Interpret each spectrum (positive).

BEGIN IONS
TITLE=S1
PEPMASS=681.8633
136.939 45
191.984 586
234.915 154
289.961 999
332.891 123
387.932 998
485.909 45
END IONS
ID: Likely inorganic or metal-containing ion. (p = 0.80). Eluted at 298 s.

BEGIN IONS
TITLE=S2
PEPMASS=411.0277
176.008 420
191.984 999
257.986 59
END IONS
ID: Candidate ion formulas, none certain: C11H17N4O7P2S+ (100% of fragment height). Eluted at 301 s.

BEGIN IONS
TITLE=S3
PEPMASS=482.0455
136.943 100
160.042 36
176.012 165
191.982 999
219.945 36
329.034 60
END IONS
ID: No annotation. Eluted at 302 s.

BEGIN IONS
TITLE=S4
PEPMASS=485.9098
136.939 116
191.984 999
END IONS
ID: Likely inorganic or metal-containing ion. A better scan would help confirm this. (p = 0.78). Eluted at 298 s.

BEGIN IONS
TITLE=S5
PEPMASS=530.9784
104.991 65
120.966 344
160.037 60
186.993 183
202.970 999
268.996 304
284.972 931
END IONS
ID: Likely inorganic or metal-containing ion. (p = 0.80). Eluted at 303 s.

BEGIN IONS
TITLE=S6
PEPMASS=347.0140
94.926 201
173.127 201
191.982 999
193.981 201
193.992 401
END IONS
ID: Likely inorganic or metal-containing ion. (p = 0.65). Eluted at 298 s.

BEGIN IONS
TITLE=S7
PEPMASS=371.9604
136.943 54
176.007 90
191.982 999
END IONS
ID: Likely inorganic or metal-containing ion. A better scan would help confirm this. (p = 0.78). Eluted at 299 s.

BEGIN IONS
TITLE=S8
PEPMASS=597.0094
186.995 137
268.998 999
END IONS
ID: Reads as salt cluster ion (C14H21O14Na8+). (p = 0.89). Eluted at 304 s.

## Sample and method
Source: Homo sapiens
Instrument: ABI Sciex 6600 TripleTOF
Strain: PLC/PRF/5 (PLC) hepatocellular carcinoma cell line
Genotype: wild type
Material: Cultured cells
Run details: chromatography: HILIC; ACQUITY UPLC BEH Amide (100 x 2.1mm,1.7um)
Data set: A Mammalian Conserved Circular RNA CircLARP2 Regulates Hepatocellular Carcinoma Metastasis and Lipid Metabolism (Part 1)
